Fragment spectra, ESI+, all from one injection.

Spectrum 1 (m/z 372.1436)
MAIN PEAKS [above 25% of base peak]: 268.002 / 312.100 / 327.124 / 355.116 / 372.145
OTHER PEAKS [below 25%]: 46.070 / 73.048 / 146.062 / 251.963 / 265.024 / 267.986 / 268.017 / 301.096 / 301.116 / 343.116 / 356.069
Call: Neutral losses: NH3 to 355.116, CH3NO to 327.124. Ranked ion formulas (unconfirmed): C20H22NO6+ 0.76. Under C20H22NO6+: main product ions: 355.116 C20H19O6+, 343.116 C19H19O6+, 327.124 C19H19O5+. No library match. Elutes at 133 s.

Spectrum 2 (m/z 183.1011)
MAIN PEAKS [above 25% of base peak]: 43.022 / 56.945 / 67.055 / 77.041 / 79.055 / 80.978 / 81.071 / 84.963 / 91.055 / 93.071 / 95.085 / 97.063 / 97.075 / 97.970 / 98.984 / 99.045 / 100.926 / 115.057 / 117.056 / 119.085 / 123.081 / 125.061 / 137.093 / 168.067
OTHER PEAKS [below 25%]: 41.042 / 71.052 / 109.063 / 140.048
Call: Ion formula probably C10H15O3+. Elutes at 139 s.

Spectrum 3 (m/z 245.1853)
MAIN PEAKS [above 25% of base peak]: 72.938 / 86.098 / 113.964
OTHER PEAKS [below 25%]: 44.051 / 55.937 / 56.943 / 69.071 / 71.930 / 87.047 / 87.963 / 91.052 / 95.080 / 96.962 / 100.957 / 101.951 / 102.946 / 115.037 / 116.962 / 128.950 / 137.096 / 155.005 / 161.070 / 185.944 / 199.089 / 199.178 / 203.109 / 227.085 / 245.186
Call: C12H25N2O3+; most likely C12H24N2O3 as [M+H]+. No structure assigned. Much of the strong signal is not assigned to this ion. Elutes at 145 s.

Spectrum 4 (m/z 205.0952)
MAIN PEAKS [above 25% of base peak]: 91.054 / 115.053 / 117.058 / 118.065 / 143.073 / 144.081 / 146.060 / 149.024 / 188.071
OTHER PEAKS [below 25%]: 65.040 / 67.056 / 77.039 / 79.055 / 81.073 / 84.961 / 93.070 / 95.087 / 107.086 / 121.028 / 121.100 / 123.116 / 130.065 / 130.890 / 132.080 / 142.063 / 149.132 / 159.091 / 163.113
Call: Likely Tryptophan, NC(Cc1c[nH]c2ccccc12)C(=O)O (C11H12N2O2, [M+H]+). Estimated probability 0.80. Elutes at 130 s.
Chance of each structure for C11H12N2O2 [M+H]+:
- Tryptophan, NC(Cc1c[nH]c2ccccc12)C(=O)O, p=80%
- none of these, p=20%
Annotated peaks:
- m/z 188.071 C11H10NO2+ (loss of NH3)
- m/z 159.091 C10H11N2+ tryptophan immonium
- m/z 146.060 C9H8NO+ (loss of C2H5NO)
- m/z 144.081 C10H10N+ (loss of CH3NO2)
- m/z 132.080 C9H10N+ from *Cc1c[nH]c2ccccc12
- m/z 130.065 C9H8N+ indolylmethyl (quinolinium)
- m/z 121.100 C9H13+ (loss of C2N2O2)
- m/z 121.028 C7H5O2+ (loss of C4H8N2)
- m/z 118.065 C8H8N+ from *c1c[nH]c2ccccc12
- m/z 115.053 C9H7+ (loss of C2H6N2O2)
- m/z 107.086 C8H11+ (loss of C3H2N2O2)
- m/z 95.087 C7H11+ (loss of C4H2N2O2)
- m/z 93.070 C7H9+ (loss of C4H4N2O2)
- m/z 91.054 C7H7+ (loss of C4H6N2O2)
- m/z 79.055 C6H7+ (loss of C5H6N2O2)
- m/z 77.039 C6H5+ phenyl
- m/z 65.040 C5H5+ (loss of C6H8N2O2)

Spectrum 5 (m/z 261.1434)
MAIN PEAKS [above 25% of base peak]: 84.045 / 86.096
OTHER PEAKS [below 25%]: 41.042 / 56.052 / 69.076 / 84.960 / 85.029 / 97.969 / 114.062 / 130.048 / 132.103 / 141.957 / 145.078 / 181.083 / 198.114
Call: [M+H]+ of C11H20N2O5; a weak lead is gamma-Glutamylleucine, CC(C)CC(NC(=O)CCC(N)C(=O)O)C(=O)O or something close to it. Likely class: Carboxylic acids and derivatives. Estimated probability 0.55. Elutes at 133 s.
Chance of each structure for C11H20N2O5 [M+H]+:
- gamma-Glutamylleucine, CC(C)CC(NC(=O)CCC(N)C(=O)O)C(=O)O, p=55%
- gamma-Glu-Ile, CCC(C)C(NC(=O)CCC(N)C(=O)O)C(=O)O, p=15%
- 2-[[(4S)-4-amino-4-carboxybutanoyl]amino]hexanoic acid, CCCCC(NC(=O)CCC(N)C(=O)O)C(=O)O, p=8%
- none of these, p=22%
Annotated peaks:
- m/z 198.114 C10H16NO3+ (loss of CH5NO2)
- m/z 181.083 C5H13N2O5+ (loss of C6H8)
- m/z 145.078 C9H9N2+ (loss of C2H12O5)
- m/z 132.103 C6H14NO2+ (loss of C5H7NO3)
- m/z 86.096 C5H12N+ (loss of C6H9NO5)
- m/z 85.029 C4H5O2+ (loss of C7H16N2O3)
- m/z 84.045 C4H6NO+ (loss of C7H15NO4)

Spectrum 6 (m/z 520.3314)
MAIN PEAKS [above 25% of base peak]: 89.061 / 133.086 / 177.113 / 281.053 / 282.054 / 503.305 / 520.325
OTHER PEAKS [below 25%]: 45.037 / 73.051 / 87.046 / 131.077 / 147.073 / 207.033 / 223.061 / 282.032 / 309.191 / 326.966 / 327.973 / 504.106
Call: Neutral losses: NH3 to 503.305. Small ions: 89.061 C4H9O2+, 87.046 C4H7O2+. Possible markers: 89.061 (polyethylene glycol unit). Formula: undetermined. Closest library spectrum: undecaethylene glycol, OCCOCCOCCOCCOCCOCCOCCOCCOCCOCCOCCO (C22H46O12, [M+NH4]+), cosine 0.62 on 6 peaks; too weak to name it. Elutes at 143 s.

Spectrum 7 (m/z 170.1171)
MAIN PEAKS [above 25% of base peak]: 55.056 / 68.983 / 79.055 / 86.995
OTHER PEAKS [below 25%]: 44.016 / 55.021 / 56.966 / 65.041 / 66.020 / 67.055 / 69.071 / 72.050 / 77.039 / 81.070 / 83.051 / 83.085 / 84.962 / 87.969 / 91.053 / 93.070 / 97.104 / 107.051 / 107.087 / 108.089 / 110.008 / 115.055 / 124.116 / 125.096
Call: Ion formula C9H16NO2+; adduct and structure open. Much of the strong signal is not assigned to this ion. Elutes at 155 s.

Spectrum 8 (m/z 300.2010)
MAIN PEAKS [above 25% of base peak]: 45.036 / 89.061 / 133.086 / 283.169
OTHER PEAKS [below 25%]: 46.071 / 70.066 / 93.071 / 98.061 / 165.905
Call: Likely Hexaethylene glycol, OCCOCCOCCOCCOCCOCCO (C12H26O7, [M+NH4]+). Estimated probability 0.89. Elutes at 135 s.
Chance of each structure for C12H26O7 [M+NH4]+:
- Hexaethylene glycol, OCCOCCOCCOCCOCCOCCO, p=89%
- none of these, p=11%
Annotated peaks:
- m/z 133.086 C6H13O3+ from *CCOCCOCCO
- m/z 89.061 C4H9O2+ from *CCOCCO

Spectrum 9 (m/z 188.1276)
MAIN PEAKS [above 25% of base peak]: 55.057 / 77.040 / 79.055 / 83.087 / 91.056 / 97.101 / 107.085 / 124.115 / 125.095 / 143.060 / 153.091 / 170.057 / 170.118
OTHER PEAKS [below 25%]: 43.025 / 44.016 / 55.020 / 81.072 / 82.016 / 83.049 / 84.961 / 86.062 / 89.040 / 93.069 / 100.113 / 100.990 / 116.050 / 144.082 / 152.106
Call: Ion formula C9H18NO3+; adduct and structure open. A better scan would help confirm this. Much of the strong signal is not assigned to this ion. Elutes at 159 s.

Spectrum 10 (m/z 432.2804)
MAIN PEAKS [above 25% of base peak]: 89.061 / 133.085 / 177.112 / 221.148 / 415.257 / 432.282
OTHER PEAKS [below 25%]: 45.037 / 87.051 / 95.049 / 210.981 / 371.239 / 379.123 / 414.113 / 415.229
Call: Likely Nonaethylene glycol, OCCOCCOCCOCCOCCOCCOCCOCCOCCO (C18H38O10, [M+NH4]+). Estimated probability 0.77. Elutes at 138 s.
Chance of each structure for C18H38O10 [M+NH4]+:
- Nonaethylene glycol, OCCOCCOCCOCCOCCOCCOCCOCCOCCO, p=77%
- none of these, p=23%
Annotated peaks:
- m/z 432.282 C18H42NO10+ precursor
- m/z 415.257 C18H39O10+ (loss of NH3)
- m/z 177.112 C8H17O4+ from *CCOCCOCCOCCO
- m/z 133.085 C6H13O3+ from *CCOCCOCCO
- m/z 89.061 C4H9O2+ from *CCOCCO

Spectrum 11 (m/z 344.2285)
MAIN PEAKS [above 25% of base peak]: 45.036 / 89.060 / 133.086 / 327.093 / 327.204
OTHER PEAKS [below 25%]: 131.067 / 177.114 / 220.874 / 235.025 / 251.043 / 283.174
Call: Likely heptaethylene glycol, OCCOCCOCCOCCOCCOCCOCCO (C14H30O8, [M+NH4]+). Likely class: Organooxygen compounds. Estimated probability 0.82. Elutes at 137 s.
Chance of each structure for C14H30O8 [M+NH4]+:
- heptaethylene glycol, OCCOCCOCCOCCOCCOCCOCCO, p=82%
- none of these, p=18%
Annotated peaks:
- m/z 327.204 C14H31O8+ (loss of NH3)
- m/z 283.174 C12H27O7+ from *OCCOCCOCCOCCOCCOCCO
- m/z 177.114 C8H17O4+ from *CCOCCOCCOCCO
- m/z 133.086 C6H13O3+ from *CCOCCOCCO
- m/z 89.060 C4H9O2+ from *CCOCCO

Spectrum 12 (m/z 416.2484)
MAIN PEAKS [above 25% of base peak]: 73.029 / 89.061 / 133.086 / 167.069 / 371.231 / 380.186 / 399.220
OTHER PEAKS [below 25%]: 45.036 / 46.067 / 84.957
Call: Neutral losses: NH3 to 399.220. Small ions: 89.061 C4H9O2+, 73.029 C3H5O2+. Possible markers: 89.061 (polyethylene glycol unit). Formula: undetermined. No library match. Elutes at 150 s.

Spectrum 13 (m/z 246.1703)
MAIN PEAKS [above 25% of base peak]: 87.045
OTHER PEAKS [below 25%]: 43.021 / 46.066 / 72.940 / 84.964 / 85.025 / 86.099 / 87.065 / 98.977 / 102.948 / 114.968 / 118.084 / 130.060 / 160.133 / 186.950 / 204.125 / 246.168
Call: Neutral losses: C3H6 to 204.125. Ranked ion formulas (unconfirmed): C12H24NO4+ 0.53. Under C12H24NO4+: main product ions: 204.125 C9H18NO4+, 160.133 C8H18NO2+, 87.045 C4H7O2+, 46.066 C2H8N+. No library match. Elutes at 136 s.

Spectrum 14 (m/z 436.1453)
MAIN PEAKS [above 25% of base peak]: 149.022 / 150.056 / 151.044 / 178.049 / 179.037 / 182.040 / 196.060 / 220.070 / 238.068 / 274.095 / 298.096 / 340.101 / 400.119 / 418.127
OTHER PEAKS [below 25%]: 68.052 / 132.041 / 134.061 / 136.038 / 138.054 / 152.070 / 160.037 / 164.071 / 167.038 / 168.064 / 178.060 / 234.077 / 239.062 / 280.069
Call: C17H26NO12+; most likely C17H25NO12 as [M+H]+. No structure assigned. A better scan would help confirm this. Estimated probability 0.91. Elutes at 137 s.
Chance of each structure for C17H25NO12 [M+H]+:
- CC(=O)NC1C(O)CC(O)(C(=O)O)OC1C(OC(C)=O)C(COC(C)=O)OC(C)=O, p=9%
- CC(=O)NC1C(OC(C)=O)CC(O)(C(=O)O)OC1C(OC(C)=O)C(O)COC(C)=O, p=3%
- none of these, p=88%
Annotated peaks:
- m/z 298.096 C13H16NO7+ (loss of C4H10O5)
- m/z 280.069 C9H14NO9+ (loss of C8H12O3)
- m/z 274.095 C11H16NO7+ (loss of C6H10O5)
- m/z 234.077 C12H12NO4+
- m/z 196.060 C9H10NO4+
- m/z 178.049 C9H8NO3+
- m/z 164.071 C9H10NO2+
- m/z 152.070 C8H10NO2+
- m/z 150.056 C8H8NO2+
- m/z 138.054 C7H8NO2+
- m/z 134.061 C8H8NO+

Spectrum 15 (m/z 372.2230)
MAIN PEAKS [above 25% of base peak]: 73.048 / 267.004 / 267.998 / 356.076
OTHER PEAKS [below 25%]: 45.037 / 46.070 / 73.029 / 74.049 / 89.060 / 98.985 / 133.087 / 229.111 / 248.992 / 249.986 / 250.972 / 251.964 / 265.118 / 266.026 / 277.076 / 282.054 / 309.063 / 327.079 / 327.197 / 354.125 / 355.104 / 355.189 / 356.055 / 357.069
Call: C15H34NO9+; most likely C15H30O9 as [M+NH4]+. No structure assigned. Much of the strong signal is not assigned to this ion. Elutes at 147 s.

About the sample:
Source given for the study: unidentified soil organisms
MS platform: TripleTOF 5600
Sample metadata: method: positive mode, TripleTOF 5600; material: soil
Project: Nitrogen deposition soil samples
